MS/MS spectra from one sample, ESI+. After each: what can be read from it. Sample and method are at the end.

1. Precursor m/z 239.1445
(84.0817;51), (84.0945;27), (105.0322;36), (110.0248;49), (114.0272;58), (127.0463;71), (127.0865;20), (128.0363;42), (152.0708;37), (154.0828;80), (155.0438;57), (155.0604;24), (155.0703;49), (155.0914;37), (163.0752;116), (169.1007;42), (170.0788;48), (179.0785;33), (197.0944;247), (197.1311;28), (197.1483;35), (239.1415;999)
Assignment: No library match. No confident formula. Low-mass fragments fit 169.1007 C13H13+. Observed at 2.5 min.

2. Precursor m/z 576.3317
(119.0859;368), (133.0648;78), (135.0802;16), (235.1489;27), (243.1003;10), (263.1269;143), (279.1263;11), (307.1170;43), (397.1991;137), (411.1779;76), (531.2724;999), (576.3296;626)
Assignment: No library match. Candidate ion formulas, none certain: C35H46NO6+ 0.22. Low-mass fragments fit 119.0859 C9H11+. Observed at 2.6 min.

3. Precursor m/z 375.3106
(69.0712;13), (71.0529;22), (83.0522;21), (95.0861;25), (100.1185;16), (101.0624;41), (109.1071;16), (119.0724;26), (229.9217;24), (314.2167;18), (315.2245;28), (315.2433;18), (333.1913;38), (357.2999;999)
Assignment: Likely formula C21H42O5 ([M+H]+, ion C21H43O5+). A better scan would help confirm this. Observed at 2.5 min.
Fragment ions: 357.2999 C21H41O4+ loss of H2O

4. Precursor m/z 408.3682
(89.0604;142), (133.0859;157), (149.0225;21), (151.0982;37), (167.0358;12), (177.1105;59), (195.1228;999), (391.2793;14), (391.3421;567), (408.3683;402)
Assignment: Tentatively 2-[2-[2-(2-tetradecoxyethoxy)ethoxy]ethoxy]ethanol, CCCCCCCCCCCCCCOCCOCCOCCOCCO or a related isomer (C22H46O5, [M+NH4]+). Observed at 2.5 min.
Structure candidates for C22H46O5 [M+NH4]+, most likely first: 2-[2-[2-(2-tetradecoxyethoxy)ethoxy]ethoxy]ethanol, CCCCCCCCCCCCCCOCCOCCOCCOCCO (0.51); other (0.49)
Fragment ions: 408.3683 C22H50NO5+ precursor; 391.3421 C22H47O5+ loss of NH3; 195.1228 C8H19O5+

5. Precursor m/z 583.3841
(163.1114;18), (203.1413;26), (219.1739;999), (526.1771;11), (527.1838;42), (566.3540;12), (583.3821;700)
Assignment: Best ion formula, uncertain: C33H51N4O5+. Observed at 2.6 min.
Structure candidates for C33H47N3O5 [M+NH4]+, most likely first: CC(C)(C)c1cc(Cn2c(=O)[nH]c(=O)n(Cc3cc(C(C)(C)C)c(O)c(C(C)(C)C)c3)c2=O)cc(C(C)(C)C)c1O (0.46); other (0.54)
Fragment ions: 583.3821 C33H51N4O5+ precursor; 219.1739 C15H23O+

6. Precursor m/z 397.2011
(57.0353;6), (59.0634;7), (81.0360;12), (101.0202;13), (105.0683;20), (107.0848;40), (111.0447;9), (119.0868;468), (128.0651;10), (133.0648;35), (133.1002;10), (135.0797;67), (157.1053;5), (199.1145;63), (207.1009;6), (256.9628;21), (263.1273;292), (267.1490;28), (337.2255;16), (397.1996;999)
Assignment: Composition C24H29O5+; not identified further. A better scan would help confirm this. Observed at 2.6 min.

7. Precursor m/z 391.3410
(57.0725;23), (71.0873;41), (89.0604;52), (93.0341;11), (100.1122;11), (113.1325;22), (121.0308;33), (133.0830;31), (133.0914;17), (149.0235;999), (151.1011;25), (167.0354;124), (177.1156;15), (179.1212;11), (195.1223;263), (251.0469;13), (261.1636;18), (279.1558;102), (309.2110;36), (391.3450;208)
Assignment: Composition C22H47O5+; not identified further. A better scan would help confirm this. Observed at 2.6 min.

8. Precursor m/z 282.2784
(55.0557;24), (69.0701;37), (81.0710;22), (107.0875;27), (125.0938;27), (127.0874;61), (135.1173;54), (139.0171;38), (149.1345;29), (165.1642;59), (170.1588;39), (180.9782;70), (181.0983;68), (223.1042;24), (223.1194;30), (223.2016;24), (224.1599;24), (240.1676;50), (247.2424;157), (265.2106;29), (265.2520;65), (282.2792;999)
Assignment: Composition C18H36NO+; not identified further. Observed at 2.7 min.

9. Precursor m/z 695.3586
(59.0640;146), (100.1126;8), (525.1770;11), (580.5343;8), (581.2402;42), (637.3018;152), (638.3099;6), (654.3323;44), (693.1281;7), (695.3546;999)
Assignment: Best ion formula, uncertain: C35H57N2O8P2+. This ion alone may not settle the call. Observed at 2.5 min.
Fragment ions: 695.3546 C35H57N2O8P2+ precursor; 654.3323 C33H54NO8P2+ loss of C2H3N; 637.3018 C33H51O8P2+ loss of C2H6N2; 581.2402 C29H43O8P2+ loss of C6H14N2; 525.1770 C25H35O8P2+ loss of C10H22N2; 100.1126 C6H14N+

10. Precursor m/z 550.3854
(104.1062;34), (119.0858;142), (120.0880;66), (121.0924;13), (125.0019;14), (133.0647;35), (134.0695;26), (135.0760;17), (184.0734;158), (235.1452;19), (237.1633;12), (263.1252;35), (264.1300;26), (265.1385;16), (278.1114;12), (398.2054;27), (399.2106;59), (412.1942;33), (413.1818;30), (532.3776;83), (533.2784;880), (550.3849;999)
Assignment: Composition C28H57NO7P+; not identified further. Observed at 2.5 min.

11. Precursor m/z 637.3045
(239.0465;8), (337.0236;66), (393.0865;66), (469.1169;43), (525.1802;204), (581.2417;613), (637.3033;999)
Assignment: Best ion formula, uncertain: C33H51O8P2+. This ion alone may not settle the call. Observed at 2.5 min.
Fragment ions: 637.3033 C33H51O8P2+ precursor; 581.2417 C29H43O8P2+ loss of C4H8; 525.1802 C25H35O8P2+ loss of C8H16; 469.1169 C21H27O8P2+ loss of C12H24; 393.0865 C15H23O8P2+; 337.0236 C11H15O8P2+

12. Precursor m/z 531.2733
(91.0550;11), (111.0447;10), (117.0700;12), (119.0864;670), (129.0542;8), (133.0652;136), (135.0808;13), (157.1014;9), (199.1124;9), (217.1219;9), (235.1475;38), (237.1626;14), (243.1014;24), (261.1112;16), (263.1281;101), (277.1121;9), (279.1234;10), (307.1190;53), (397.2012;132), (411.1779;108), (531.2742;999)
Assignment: Best ion formula, uncertain: C33H39O6+. This ion alone may not settle the call. Observed at 2.6 min.
Fragment ions: 531.2742 C33H39O6+ precursor; 411.1779 C24H27O6+ loss of C9H12; 397.2012 C24H29O5+ loss of C9H10O; 307.1190 C16H19O6+; 263.1281 C15H19O4+; 235.1475 C18H19+; 133.0652 C9H9O+; 119.0864 C9H11+

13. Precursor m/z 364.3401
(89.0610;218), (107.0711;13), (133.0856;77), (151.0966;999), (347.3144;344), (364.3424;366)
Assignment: [M+NH4]+ of C20H42O4; probably 2-[2-(2-tetradecoxyethoxy)ethoxy]ethanol, CCCCCCCCCCCCCCOCCOCCOCCO or a near isomer. Class: Organooxygen compounds. Observed at 2.6 min.
Structure candidates for C20H42O4 [M+NH4]+, most likely first: 2-[2-(2-tetradecoxyethoxy)ethoxy]ethanol, CCCCCCCCCCCCCCOCCOCCOCCO (0.72); other (0.28)
Fragment ions: 364.3424 C20H46NO4+ precursor; 347.3144 C20H43O4+ loss of NH3; 151.0966 C6H15O4+

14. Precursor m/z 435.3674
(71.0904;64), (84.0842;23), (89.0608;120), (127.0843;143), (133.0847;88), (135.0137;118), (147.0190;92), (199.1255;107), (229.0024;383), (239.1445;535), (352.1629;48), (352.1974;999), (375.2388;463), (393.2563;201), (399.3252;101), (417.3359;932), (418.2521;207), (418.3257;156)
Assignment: Best ion formula, uncertain: C24H51O6+. Observed at 2.5 min.

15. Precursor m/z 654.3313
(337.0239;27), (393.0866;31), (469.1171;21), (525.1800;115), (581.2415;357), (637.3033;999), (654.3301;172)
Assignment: [M+NH4]+ of C33H50O8P2; best candidate, uncertain: CC(C)(C)c1ccc(OP2(=O)OCC3(CO2)COP(=O)(Oc2ccc(C(C)(C)C)cc2C(C)(C)C)OC3)c(C(C)(C)C)c1. Observed at 2.7 min.
Structure candidates for C33H50O8P2 [M+NH4]+, most likely first: CC(C)(C)c1ccc(OP2(=O)OCC3(CO2)COP(=O)(Oc2ccc(C(C)(C)C)cc2C(C)(C)C)OC3)c(C(C)(C)C)c1 (0.63); other (0.37)
Fragment ions: 654.3301 C33H54NO8P2+ precursor; 637.3033 C33H51O8P2+ loss of NH3; 581.2415 C29H43O8P2+ loss of C4H11N; 525.1800 C25H35O8P2+ loss of C8H19N

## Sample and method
Source: Homo sapiens
Method: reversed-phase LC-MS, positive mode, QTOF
Material: plasma
Clinical group: healthy control
Treatment: peak exercise
Title: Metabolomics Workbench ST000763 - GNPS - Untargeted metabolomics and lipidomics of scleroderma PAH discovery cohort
